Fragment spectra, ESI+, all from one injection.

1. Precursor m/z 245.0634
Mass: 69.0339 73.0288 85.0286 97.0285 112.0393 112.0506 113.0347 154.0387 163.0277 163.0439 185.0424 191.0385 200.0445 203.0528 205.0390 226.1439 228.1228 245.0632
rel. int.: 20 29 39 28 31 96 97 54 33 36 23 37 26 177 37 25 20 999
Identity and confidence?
Ion formula probably C8H14NaO7+. A better scan would help confirm this. It comes off at 20 s.

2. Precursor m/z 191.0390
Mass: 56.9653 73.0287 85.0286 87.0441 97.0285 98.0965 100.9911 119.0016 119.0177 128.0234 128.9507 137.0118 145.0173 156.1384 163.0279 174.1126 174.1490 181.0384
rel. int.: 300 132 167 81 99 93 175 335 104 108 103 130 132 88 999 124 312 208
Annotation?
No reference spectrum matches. Formula: undetermined. Fragments with one fitting formula: 87.0441 C4H7O2+, 85.0286 C4H5O2+, 73.0287 C3H5O2+. It comes off at 20 s.

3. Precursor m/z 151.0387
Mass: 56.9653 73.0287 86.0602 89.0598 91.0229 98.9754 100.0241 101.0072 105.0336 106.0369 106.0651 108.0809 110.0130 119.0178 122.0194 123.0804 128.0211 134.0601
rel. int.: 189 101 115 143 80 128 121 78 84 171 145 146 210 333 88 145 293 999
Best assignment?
Ion formula probably C8H7O3+. This ion alone may not settle the call. Much of the strong signal is not assigned to this ion. It comes off at 21 s.

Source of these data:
Sample origin: Homo sapiens
Acquired on: Q Exactive
Material: arm skin swab
Method: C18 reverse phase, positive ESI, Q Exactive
Time: day 12
Extract: ethanol-water (9:1)
Keywords: SEED, untargeted metabolomics, fecal
